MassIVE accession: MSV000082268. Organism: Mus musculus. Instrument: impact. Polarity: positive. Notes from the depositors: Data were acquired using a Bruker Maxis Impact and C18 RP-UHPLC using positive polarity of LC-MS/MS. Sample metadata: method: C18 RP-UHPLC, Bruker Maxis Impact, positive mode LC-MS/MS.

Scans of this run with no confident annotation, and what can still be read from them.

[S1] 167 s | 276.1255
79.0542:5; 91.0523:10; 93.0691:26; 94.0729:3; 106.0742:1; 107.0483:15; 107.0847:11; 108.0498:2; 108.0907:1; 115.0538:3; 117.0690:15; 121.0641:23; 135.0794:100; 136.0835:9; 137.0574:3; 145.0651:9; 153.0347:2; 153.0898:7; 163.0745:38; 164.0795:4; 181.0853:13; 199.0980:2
Ion formula probably C12H22NO4S+. (p = 0.66).
Peaks: 79.0542: C6H7+; 93.0691: C7H9+; 107.0483: C7H7O+; 107.0847: C8H11+; 117.0690: C9H9+; 121.0641: C8H9O+; 135.0794: C9H11O+; 153.0898: C9H13O2+; 163.0745: C10H11O2+; 181.0853: C10H13O3+ (C2H9NOS lost)

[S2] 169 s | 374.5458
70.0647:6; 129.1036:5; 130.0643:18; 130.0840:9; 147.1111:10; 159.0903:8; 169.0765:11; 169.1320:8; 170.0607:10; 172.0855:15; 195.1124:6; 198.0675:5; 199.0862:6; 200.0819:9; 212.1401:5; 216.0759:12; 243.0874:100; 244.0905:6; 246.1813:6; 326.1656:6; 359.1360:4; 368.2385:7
Low-mass fragments fit 159.0903 C10H11N2+, 147.1111 C6H15N2O2+, 130.0643 C9H8N+, 70.0647 C4H8N+.

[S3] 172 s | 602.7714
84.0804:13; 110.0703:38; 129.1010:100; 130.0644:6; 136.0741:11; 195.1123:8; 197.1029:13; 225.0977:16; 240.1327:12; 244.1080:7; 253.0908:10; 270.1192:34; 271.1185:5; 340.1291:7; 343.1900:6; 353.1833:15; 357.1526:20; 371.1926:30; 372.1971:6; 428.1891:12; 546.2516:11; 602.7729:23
Low-mass fragments fit 130.0644 C9H8N+, 84.0804 C5H10N+.

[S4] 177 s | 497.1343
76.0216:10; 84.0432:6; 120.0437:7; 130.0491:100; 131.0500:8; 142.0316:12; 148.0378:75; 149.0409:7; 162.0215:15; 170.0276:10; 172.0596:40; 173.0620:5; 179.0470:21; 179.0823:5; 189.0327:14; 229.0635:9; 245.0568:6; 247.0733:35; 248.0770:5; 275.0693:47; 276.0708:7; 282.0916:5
C20H25N4O9S+; most likely C20H24N4O9S as [M+H]+. No structure assigned. Class: Carboxylic acids and derivatives. (p = 0.81).
Peaks: 76.0216: C2H6NS+; 84.0432: C4H6NO+; 120.0437: C7H6NO+; 130.0491: C5H8NO3+; 142.0316: C6H8NOS+; 148.0378: C8H6NO2+; 162.0215: C5H8NO3S+; 170.0276: C3H8NO7+; 172.0596: C7H10NO4+; 179.0823: C6H15N2O2S+
Possible structures for C20H24N4O9S [M+H]+ (probability): 0.10 CC(=O)NC(CCC(=O)NC(CSC(=O)c1ccccc1NC=O)C(=O)NCC(=O)O)C(=O)O (in silico); 0.90 none of these

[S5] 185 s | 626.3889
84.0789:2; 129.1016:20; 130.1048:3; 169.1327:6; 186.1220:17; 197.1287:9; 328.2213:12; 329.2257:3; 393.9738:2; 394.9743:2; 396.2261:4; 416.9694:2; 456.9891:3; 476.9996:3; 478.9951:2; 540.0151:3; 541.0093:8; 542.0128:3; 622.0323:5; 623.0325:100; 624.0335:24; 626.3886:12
C29H52N7O8+; most likely C29H51N7O8 as [M+H]+. No structure assigned. Some main peaks are unassigned, so the spectrum may be mixed.

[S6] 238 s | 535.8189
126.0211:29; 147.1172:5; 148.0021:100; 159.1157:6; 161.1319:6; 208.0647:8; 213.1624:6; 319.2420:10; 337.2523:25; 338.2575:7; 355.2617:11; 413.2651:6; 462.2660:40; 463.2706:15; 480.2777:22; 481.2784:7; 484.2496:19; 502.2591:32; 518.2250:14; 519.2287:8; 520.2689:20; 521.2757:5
Low-mass fragments fit 161.1319 C12H17+, 159.1157 C12H15+.

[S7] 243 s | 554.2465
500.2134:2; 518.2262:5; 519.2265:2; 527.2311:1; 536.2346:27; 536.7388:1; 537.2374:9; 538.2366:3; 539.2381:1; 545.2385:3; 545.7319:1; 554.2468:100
Tentative formulas, best first: C34H37NO4P+ (70% of fragment height). Mass differences fit H2O to 536.2346.

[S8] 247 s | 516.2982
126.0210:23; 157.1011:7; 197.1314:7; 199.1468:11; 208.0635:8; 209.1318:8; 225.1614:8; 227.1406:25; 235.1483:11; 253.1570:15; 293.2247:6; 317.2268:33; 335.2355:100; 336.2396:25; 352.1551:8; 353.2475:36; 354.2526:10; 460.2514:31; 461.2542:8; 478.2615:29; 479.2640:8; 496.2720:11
[M+H]+ of C26H45NO7S; probably Taurocholic acid, CC(CCC(=O)NCCS(=O)(=O)O)C1CCC2C3C(O)CC4CC(O)CCC4(C)C3CC(O)C12C or a near isomer. (p = 0.83).
Peaks: 126.0210: C2H8NO3S+; 157.1011: C12H13+; 197.1314: C15H17+; 199.1468: C15H19+; 208.0635: C7H14NO4S+; 209.1318: C16H17+; 225.1614: C17H21+; 227.1406: C16H19O+; 235.1483: C15H23S+; 253.1570: C18H21O+; 317.2268: C21H33S+; 353.2475: C21H37O2S+
Possible structures for C26H45NO7S [M+H]+ (probability): 0.06 Taurocholic acid, CC(CCC(=O)NCCS(=O)(=O)O)C1CCC2C3C(O)CC4CC(O)CCC4(C)C3CC(O)C12C; 0.06 CC(CCC(=O)NCCS(=O)(=O)O)C1CCC2C3(O)CCC4CC(O)CCC4(C)C3CC(O)C12C; 0.06 CC(CCC(=O)O)C1CCC2C3C(O)CC4CC(O)CC(S(=O)(=O)CCN)C4(C)C3CC(O)C12C; 0.82 none of these

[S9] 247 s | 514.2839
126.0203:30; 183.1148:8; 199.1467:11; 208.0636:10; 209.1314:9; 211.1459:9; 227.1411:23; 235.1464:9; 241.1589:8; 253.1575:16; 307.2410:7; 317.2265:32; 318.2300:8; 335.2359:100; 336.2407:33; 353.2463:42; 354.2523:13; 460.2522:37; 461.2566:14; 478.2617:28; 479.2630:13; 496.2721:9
[M+H]+ of C26H43NO7S; best candidate, uncertain: 7-oxo-taurodeoxycholate, CC(CCC(=O)NCCS(=O)(=O)O)C1CCC2C3C(=O)CC4CC(O)CCC4(C)C3CC(O)C12C. Class: Steroids and steroid derivatives. (p = 0.70).
Peaks: 126.0203: C2H8NO3S+; 183.1148: C14H15+; 199.1467: C15H19+; 208.0636: C7H14NO4S+; 209.1314: C16H17+; 211.1459: C16H19+; 227.1411: C16H19O+; 235.1464: C18H19+; 241.1589: C14H25OS+; 253.1575: C18H21O+; 317.2265: C21H33S+; 478.2617: C26H40NO5S+ (2 H2O lost); 496.2721: C26H42NO6S+ (H2O lost)
Possible structures for C26H43NO7S [M+H]+ (probability): 0.70 7-oxo-taurodeoxycholate, CC(CCC(=O)NCCS(=O)(=O)O)C1CCC2C3C(=O)CC4CC(O)CCC4(C)C3CC(O)C12C; 0.30 none of these

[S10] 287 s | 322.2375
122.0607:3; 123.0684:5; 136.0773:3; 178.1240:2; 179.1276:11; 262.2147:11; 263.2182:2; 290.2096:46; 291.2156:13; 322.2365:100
Tentatively methyl 12-(5-hydroxy-6-methyl-2-pyridinyl)dodecanoate, COC(=O)CCCCCCCCCCCc1ccc(O)c(C)n1 or a related isomer (C19H31NO3, [M+H]+). (p = 0.51).
Peaks: 262.2147: C17H28NO+ (C2H4O2 lost); 290.2096: C18H28NO2+ (CH4O lost); 322.2365: precursor
Possible structures for C19H31NO3 [M+H]+ (probability): 0.27 methyl 12-(5-hydroxy-6-methyl-2-pyridinyl)dodecanoate, COC(=O)CCCCCCCCCCCc1ccc(O)c(C)n1; 0.73 none of these

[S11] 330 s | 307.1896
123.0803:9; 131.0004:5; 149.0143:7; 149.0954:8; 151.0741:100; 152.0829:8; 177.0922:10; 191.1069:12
Tentatively 5'-Carboxy-gamma-chromanol, Cc1c(O)cc2c(c1C)OC(C)(CCCC(C)C(=O)O)CC2 or a related isomer (C18H26O4, [M+H]+). (p = 0.51).
Peaks: 123.0803: C8H11O+; 149.0954: C10H13O+; 151.0741: C9H11O2+
Possible structures for C18H26O4 [M+H]+ (probability): 0.35 5'-Carboxy-gamma-chromanol, Cc1c(O)cc2c(c1C)OC(C)(CCCC(C)C(=O)O)CC2; 0.03 Cc1cc(O)c(C)c2c1OC(C)(CCCC(C)C(=O)O)CC2 (in silico); 0.62 none of these

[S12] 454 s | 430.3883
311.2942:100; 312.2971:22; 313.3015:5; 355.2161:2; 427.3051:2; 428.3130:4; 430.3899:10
Tentatively bis(2-hydroxyethyl)-methyl-(2-octadecanoyloxyethyl)azanium, CCCCCCCCCCCCCCCCCC(=O)OCC[N+](C)(CCO)CCO or a related isomer (C25H52NO4, [M]+). (p = 0.62).
Peaks: 311.2942: C20H39O2+; 430.3899: precursor
Possible structures (probability): 0.62 bis(2-hydroxyethyl)-methyl-(2-octadecanoyloxyethyl)azanium, CCCCCCCCCCCCCCCCCC(=O)OCC[N+](C)(CCO)CCO as [M]+; 0.04 2-(2-prop-2-enoxyethoxy)ethyl octadecanoate, C=CCOCCOCCOC(=O)CCCCCCCCCCCCCCCCC as [M+NH4]+; 0.03 2-[2-[2-(methylamino)ethoxy]ethoxy]ethyl octadecanoate, CCCCCCCCCCCCCCCCCC(=O)OCCOCCOCCNC as [M+H]+; 0.31 none of these

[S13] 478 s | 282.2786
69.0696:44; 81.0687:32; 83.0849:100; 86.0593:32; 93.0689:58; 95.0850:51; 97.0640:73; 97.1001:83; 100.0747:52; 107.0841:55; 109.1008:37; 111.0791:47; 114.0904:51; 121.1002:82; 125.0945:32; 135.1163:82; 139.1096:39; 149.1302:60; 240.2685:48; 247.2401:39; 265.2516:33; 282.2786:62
Tentatively the lipid FA 18:1 amide (C18H35NO, [M+H]+). (p = 0.51).
Peaks: 69.0696: C5H9+; 81.0687: C6H9+; 83.0849: C6H11+; 86.0593: C4H8NO+; 93.0689: C7H9+; 95.0850: C7H11+; 97.0640: C6H9O+; 97.1001: C7H13+; 100.0747: C5H10NO+; 107.0841: C8H11+; 109.1008: C8H13+; 111.0791: C7H11O+; 114.0904: C6H12NO+; 121.1002: C9H13+; 125.0945: C8H13O+; 135.1163: C10H15+; 139.1096: C9H15O+; 240.2685: C16H34N+ (C2H2O lost); 247.2401: C18H31+ (H2O + NH3 lost); 265.2516: C18H33O+ (NH3 lost); 282.2786: precursor

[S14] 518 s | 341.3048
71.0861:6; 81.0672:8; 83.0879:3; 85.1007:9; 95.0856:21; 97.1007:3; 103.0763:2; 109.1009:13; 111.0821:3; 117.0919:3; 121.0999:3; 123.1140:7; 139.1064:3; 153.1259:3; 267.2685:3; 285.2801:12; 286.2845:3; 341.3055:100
Low-mass fragments fit 121.0999 C9H13+, 109.1009 C8H13+, 97.1007 C7H13+, 95.0856 C7H11+, 85.1007 C6H13+, 71.0861 C5H11+.

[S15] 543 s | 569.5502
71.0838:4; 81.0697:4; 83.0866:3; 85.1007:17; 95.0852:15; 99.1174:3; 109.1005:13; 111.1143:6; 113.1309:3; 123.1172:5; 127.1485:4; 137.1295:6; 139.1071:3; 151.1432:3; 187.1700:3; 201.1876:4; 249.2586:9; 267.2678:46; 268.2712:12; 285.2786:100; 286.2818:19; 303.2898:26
The ion at 285.2786 would be the monomer if this is a proton-bound dimer. Tentative formulas, best first: C36H73O4+ (48% of fragment height). The first would be C36H72O4 as [M+H]+. If C36H73O4+: assigned ions: 285.2786 C18H37O2+, 267.2678 C18H35O+, 109.1005 C8H13+, 95.0852 C7H11+, 85.1007 C6H13+.

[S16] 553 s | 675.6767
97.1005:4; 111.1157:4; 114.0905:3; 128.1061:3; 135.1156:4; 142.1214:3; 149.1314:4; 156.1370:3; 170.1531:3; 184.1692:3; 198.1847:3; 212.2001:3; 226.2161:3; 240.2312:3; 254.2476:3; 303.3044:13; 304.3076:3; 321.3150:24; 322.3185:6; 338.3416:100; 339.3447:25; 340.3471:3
Ion formula C44H87N2O2+; adduct and structure open.

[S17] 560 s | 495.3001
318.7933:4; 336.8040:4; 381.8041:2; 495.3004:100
Ion formula probably C33H39N2O2+. A better scan would help confirm this.

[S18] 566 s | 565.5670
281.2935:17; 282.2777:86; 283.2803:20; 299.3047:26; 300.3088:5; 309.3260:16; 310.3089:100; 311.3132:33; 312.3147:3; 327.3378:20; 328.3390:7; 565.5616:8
[M+H]+ of C36H72N2O2; probably N-[2-(hexadecanoylamino)ethyl]octadecanamide, CCCCCCCCCCCCCCCCCC(=O)NCCNC(=O)CCCCCCCCCCCCCCC or a near isomer. Class: Fatty Acyls. (p = 0.73).
Peaks: 281.2935: C18H37N2+; 282.2777: C18H36NO+; 299.3047: C18H39N2O+; 309.3260: C20H41N2+; 310.3089: C20H40NO+; 565.5616: precursor
Possible structures for C36H72N2O2 [M+H]+ (probability): 0.73 N-[2-(hexadecanoylamino)ethyl]octadecanamide, CCCCCCCCCCCCCCCCCC(=O)NCCNC(=O)CCCCCCCCCCCCCCC; 0.27 none of these

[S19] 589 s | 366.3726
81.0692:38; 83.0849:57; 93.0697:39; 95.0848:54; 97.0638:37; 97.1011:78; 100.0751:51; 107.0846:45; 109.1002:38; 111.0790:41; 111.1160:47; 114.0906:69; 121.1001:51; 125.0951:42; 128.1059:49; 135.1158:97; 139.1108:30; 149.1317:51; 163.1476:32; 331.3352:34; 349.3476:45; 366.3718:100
Tentatively the lipid FA 24:1 amide (C24H47NO, [M+H]+). (p = 0.54).
Peaks: 81.0692: C6H9+; 83.0849: C6H11+; 93.0697: C7H9+; 95.0848: C7H11+; 97.0638: C6H9O+; 97.1011: C7H13+; 100.0751: C5H10NO+; 107.0846: C8H11+; 109.1002: C8H13+; 111.0790: C7H11O+; 111.1160: C8H15+; 114.0906: C6H12NO+; 121.1001: C9H13+; 125.0951: C8H13O+; 128.1059: C7H14NO+; 135.1158: C10H15+; 139.1108: C9H15O+; 149.1317: C11H17+; 163.1476: C12H19+; 331.3352: C24H43+ (H2O + NH3 lost); 366.3718: precursor

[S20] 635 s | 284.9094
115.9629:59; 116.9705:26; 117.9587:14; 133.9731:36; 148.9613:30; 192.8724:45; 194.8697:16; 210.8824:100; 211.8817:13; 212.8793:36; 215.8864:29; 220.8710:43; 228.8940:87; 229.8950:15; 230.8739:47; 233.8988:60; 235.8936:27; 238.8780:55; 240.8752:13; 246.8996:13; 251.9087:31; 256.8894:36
Reads as inorganic or metal-containing ion. (p = 0.80)

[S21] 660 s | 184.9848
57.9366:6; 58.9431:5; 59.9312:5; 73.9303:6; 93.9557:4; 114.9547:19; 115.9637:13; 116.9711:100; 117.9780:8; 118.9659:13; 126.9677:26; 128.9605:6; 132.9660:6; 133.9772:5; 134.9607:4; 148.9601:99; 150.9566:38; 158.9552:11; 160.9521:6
Reads as inorganic or metal-containing ion. (p = 0.80)

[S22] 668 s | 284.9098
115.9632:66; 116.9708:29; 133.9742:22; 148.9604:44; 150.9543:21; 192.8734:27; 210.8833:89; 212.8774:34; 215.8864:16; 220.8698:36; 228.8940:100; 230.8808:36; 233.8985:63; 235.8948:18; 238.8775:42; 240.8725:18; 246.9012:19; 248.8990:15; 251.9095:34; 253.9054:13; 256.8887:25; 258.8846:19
Reads as inorganic or metal-containing ion. (p = 0.80)
